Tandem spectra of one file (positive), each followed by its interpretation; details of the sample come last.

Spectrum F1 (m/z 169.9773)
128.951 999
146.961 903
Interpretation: Reads as inorganic or metal-containing ion. This scan alone may not settle the call.

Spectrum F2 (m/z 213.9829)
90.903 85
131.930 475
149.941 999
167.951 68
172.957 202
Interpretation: Reads as inorganic or metal-containing ion.

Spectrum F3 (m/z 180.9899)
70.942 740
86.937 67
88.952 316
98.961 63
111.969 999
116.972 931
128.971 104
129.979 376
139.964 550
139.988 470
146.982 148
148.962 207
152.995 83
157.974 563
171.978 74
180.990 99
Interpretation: Reads as inorganic or metal-containing ion.

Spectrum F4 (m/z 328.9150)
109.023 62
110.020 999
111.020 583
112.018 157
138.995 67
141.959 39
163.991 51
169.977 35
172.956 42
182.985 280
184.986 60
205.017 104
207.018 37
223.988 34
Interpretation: Reads as inorganic or metal-containing ion. This scan alone may not settle the call.

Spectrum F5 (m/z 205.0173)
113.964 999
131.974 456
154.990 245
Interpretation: Reads as inorganic or metal-containing ion.

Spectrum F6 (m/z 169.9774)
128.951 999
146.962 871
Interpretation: Reads as inorganic or metal-containing ion. This scan alone may not settle the call.

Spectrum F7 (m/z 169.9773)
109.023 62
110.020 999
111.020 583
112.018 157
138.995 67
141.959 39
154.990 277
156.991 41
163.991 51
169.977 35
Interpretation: Reads as inorganic or metal-containing ion. This scan alone may not settle the call.

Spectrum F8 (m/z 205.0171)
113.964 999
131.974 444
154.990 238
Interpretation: Reads as inorganic or metal-containing ion.

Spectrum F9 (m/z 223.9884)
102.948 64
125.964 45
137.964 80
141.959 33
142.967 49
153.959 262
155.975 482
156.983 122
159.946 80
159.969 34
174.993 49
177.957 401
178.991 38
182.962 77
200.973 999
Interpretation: Reads as inorganic or metal-containing ion.

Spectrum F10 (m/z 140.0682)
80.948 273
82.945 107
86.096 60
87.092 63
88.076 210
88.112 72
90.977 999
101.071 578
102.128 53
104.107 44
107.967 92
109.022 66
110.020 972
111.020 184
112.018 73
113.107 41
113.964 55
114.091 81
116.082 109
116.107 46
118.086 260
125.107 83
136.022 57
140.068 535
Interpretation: Formula: undetermined. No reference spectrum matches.

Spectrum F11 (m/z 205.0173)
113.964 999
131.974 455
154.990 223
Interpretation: Reads as inorganic or metal-containing ion.

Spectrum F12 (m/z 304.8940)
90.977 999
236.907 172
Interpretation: Reads as inorganic or metal-containing ion.

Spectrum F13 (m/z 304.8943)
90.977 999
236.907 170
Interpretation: Reads as inorganic or metal-containing ion.

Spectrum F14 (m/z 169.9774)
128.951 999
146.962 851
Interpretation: Reads as inorganic or metal-containing ion. This scan alone may not settle the call.

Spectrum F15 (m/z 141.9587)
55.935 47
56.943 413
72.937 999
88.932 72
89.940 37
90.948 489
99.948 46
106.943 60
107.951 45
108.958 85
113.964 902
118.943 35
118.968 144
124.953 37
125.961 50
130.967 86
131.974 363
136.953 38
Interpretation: Reads as inorganic or metal-containing ion.

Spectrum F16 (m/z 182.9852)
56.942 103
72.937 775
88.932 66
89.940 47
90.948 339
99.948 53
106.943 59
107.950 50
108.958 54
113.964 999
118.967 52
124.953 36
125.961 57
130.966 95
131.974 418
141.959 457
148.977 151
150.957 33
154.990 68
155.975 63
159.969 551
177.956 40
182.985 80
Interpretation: Reads as inorganic or metal-containing ion.

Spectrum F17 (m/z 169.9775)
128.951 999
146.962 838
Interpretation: Reads as inorganic or metal-containing ion. This scan alone may not settle the call.

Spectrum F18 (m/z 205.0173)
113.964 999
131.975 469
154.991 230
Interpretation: Reads as inorganic or metal-containing ion.

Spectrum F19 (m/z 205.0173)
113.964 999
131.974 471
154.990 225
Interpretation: Reads as inorganic or metal-containing ion.
